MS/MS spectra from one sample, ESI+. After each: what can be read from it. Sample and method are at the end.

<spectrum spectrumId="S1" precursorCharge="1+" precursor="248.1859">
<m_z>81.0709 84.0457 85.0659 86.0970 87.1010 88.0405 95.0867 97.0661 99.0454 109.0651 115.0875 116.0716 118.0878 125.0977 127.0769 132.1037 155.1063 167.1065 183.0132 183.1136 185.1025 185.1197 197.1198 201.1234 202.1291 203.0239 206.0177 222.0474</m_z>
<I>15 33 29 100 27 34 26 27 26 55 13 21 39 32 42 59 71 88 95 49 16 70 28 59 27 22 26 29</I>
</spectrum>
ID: Tentative composition C12H26NO4+. This scan alone may not settle the call. Some main peaks are unassigned, so the spectrum may be mixed. Elutes at 0.8 min.

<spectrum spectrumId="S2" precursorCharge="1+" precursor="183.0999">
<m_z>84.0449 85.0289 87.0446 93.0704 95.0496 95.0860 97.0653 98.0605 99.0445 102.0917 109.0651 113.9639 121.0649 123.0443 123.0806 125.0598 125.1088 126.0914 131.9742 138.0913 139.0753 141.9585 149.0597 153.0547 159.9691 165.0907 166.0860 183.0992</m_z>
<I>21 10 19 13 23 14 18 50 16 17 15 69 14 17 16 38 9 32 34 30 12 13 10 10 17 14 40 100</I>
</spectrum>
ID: Mass differences fit H2O to 165.0907. By mass alone: 153.0547 C8H9O3+, 138.0913 C8H12NO+, 126.0914 C7H12NO+, 125.0598 C7H9O2+, 123.0443 C7H7O2+, 121.0649 C8H9O+, 109.0651 C7H9O+, 102.0917 C5H12NO+, 87.0446 C4H7O2+. Elutes at 0.8 min.

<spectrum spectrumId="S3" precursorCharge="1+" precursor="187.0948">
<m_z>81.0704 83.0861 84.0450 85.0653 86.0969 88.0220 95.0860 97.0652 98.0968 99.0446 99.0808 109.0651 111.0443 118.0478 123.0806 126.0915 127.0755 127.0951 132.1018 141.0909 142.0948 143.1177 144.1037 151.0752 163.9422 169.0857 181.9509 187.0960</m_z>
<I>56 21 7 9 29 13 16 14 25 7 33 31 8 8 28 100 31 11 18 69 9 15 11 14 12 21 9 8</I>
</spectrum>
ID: Mass differences fit H2O to 169.0857. By mass alone: 141.0909 C8H13O2+, 127.0755 C7H11O2+, 111.0443 C6H7O2+, 109.0651 C7H9O+. Elutes at 0.8 min.

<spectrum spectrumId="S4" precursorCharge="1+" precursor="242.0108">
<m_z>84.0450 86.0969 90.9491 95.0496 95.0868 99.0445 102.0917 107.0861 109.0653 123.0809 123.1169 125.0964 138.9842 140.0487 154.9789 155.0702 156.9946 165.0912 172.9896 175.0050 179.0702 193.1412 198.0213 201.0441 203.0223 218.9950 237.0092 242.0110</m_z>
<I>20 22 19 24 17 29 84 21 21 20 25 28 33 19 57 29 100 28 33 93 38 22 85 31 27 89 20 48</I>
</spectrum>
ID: Probably not a sample metabolite as such: iron adduct ion, FeC8H12NO4+. (p = 0.76). Elutes at 0.9 min.

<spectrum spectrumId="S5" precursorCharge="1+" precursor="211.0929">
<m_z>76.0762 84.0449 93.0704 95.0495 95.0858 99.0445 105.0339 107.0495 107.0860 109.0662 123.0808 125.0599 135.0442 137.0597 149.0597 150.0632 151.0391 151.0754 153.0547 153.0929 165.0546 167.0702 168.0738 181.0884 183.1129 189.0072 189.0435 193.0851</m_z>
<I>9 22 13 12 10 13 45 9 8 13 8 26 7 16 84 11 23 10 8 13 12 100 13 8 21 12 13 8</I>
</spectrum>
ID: By mass alone: 99.0445 C5H7O2+, 95.0858 C7H11+, 76.0762 C3H10NO+. Elutes at 0.8 min.

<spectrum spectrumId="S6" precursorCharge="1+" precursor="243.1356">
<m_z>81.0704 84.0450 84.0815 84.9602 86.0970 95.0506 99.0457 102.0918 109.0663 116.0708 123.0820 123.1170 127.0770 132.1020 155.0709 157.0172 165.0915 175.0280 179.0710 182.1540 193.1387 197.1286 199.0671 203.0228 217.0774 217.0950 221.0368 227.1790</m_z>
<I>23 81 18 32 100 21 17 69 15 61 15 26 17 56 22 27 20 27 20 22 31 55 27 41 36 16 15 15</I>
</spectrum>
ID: Tentative composition C11H19N2O4+. (p = 0.71). Elutes at 0.8 min.
Peak formulas, by exact mass: 81.0704 C6H9+ (loss of C5H10N2O4); 84.0450 C4H6NO+ (loss of C7H13NO3); 84.0815 C5H10N+ (loss of C6H9NO4); 86.0970 C5H12N+ (loss of C6H7NO4); 102.0918 C5H12NO+ (loss of C6H7NO3); 116.0708 C5H10NO2+ (loss of C6H9NO2); 123.1170 C9H15+ (loss of C2H4N2O4); 132.1020 C6H14NO2+ (loss of C5H5NO2); 155.0709 C8H11O3+ (loss of C3H8N2O); 165.0915 C10H13O2+ (loss of CH6N2O2); 179.0710 C10H11O3+ (loss of CH8N2O); 197.1286 C10H17N2O2+ (loss of CH2O2)

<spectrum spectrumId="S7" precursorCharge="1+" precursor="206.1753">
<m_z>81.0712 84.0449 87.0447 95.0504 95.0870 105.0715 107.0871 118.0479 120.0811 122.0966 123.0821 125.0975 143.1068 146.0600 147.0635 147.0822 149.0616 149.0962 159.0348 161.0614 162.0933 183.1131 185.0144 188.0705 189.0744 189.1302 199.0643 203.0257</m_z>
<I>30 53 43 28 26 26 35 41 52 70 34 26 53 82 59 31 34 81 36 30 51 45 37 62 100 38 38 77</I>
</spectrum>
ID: Tentative composition C10H24NO3+. This scan alone may not settle the call. Some main peaks are unassigned, so the spectrum may be mixed. Elutes at 0.9 min.

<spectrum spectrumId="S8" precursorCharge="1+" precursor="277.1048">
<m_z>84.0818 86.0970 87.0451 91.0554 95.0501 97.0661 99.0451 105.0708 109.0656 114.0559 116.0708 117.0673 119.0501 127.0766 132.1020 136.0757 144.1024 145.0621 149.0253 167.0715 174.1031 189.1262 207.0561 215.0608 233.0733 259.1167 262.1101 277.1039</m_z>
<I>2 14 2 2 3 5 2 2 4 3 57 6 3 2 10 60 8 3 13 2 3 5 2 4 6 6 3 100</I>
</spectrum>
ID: By mass alone: 144.1024 C7H14NO2+, 136.0757 C8H10NO+, 132.1020 C6H14NO2+, 116.0708 C5H10NO2+, 109.0656 C7H9O+, 86.0970 C5H12N+. Commonly read as 136.0757 (tyrosine immonium), 86.0970 (leucine or isoleucine immonium), though other structures fit. Elutes at 0.8 min.

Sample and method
Organism: Homo sapiens
Acquired on: Q Exactive
Preparation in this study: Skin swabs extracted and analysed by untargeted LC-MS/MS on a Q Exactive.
Material: skin swab
Title: MS Person Group 2
MassIVE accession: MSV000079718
